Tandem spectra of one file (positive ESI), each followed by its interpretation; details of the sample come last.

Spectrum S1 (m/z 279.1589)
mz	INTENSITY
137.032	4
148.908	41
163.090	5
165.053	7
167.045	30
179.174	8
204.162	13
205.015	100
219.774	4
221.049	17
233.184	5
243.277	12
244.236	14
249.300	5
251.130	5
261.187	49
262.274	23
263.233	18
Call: Composition C16H23O4+; not identified further. A better scan would help confirm this. Some main peaks are unassigned, so the spectrum may be mixed. RT = 2069 s

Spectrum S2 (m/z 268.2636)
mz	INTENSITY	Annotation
95.085	3	C7H11+ (C10H23NO lost)
97.065	2	C6H9O+ (C11H25N lost)
97.101	4	C7H13+ (C10H21NO lost)
100.076	2	C5H10NO+ (C12H24 lost)
109.101	2	C8H13+ (C9H21NO lost)
111.081	2	C7H11O+ (C10H23N lost)
111.117	3	C8H15+ (C9H19NO lost)
114.091	4	C6H12NO+ (C11H22 lost)
121.101	3	C9H13+ (C8H21NO lost)
123.117	2	C9H15+ (C8H19NO lost)
125.097	2	C8H13O+ (C9H21N lost)
128.107	3	C7H14NO+ (C10H20 lost)
128.954	4
135.117	4	C10H15+ (C7H19NO lost)
137.132	2	C10H17+ (C7H17NO lost)
142.123	2	C8H16NO+ (C9H18 lost)
149.133	4
151.148	1	C11H19+ (C6H15NO lost)
156.138	2	C9H18NO+ (C8H16 lost)
163.148	3
170.154	2	C10H20NO+ (C7H14 lost)
177.164	2
198.184	2	C12H24NO+ (C5H10 lost)
227.926	10
233.227	16	C17H29+ (H2O + NH3 lost)
237.921	6
251.237	18	C17H31O+ (NH3 lost)
268.264	100	C17H34NO+ precursor
Call: Tentative composition C17H34NO+. Confidence 0.88. RT = 2072 s

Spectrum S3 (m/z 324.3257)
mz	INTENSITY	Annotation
95.085	6	C7H11+
97.101	10	C7H13+
100.076	4	C5H10NO+
109.101	6	C8H13+
111.117	7	C8H15+
114.091	8	C6H12NO+
121.101	6	C9H13+
123.117	4	C9H15+
125.096	3	C8H13O+ (C13H29N lost)
128.107	6	C7H14NO+ (C14H28 lost)
135.117	8	C10H15+ (C11H27NO lost)
139.112	4	C9H15O+ (C12H27N lost)
142.123	5	C8H16NO+ (C13H26 lost)
149.133	7	C11H17+ (C10H25NO lost)
153.128	3	C10H17O+ (C11H25N lost)
156.139	5	C9H18NO+ (C12H24 lost)
163.148	5	C12H19+ (C9H23NO lost)
170.154	3	C10H20NO+ (C11H22 lost)
177.164	4	C13H21+ (C8H21NO lost)
184.170	3	C11H22NO+ (C10H20 lost)
198.185	3	C12H24NO+ (C9H18 lost)
212.201	3	C13H26NO+ (C8H16 lost)
240.233	3	C15H30NO+ (C6H12 lost)
254.248	3	C16H32NO+ (C5H10 lost)
268.264	3	C17H34NO+ (C4H8 lost)
289.289	25	C21H37+ (H2O + NH3 lost)
307.300	24	C21H39O+ (NH3 lost)
324.326	100	C21H42NO+ precursor
Call: Ion C21H42NO+, likely [M+H]+ of C21H41NO; structure open. Class: Fatty Acyls. Confidence 0.94. RT = 2074 s

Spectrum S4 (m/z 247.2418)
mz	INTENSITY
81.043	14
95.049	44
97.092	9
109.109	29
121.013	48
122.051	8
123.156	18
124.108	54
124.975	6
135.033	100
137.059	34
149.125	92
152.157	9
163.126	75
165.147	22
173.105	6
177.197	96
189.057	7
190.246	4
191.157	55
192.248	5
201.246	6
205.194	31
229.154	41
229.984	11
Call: Mass differences fit C3H6 to 205.194. Formula: undetermined. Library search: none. RT = 2081 s

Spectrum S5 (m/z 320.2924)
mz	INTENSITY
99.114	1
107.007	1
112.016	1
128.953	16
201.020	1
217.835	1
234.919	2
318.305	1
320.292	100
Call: Tentative composition C19H39NNaO+. This ion alone may not settle the call. RT = 2085 s

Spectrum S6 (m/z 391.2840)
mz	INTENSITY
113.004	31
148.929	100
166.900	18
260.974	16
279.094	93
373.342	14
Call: Tentative composition C24H39O4+. A better scan would help confirm this. Some main peaks are unassigned, so the spectrum may be mixed. RT = 2102 s

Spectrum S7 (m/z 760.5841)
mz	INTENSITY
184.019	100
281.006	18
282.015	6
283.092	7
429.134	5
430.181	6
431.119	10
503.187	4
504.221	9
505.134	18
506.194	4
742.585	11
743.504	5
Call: Tentative composition C42H83NO8P+. A better scan would help confirm this. Some main peaks are unassigned, so the spectrum may be mixed. RT = 2105 s

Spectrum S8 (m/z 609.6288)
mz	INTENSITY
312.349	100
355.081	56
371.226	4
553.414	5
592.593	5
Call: Likely siloxane background ion. A better scan would help confirm this. Confidence 0.93. RT = 2106 s

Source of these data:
Organism or sample type: Homo sapiens
Mass spectrometer: LTQ Orbitrap Velos
Method: lipidomics, positive mode
Material: Calu-3 2B4 cells
Time: 18 hours
Treatment: MERS-CoV delta16 mutant infection
Dataset: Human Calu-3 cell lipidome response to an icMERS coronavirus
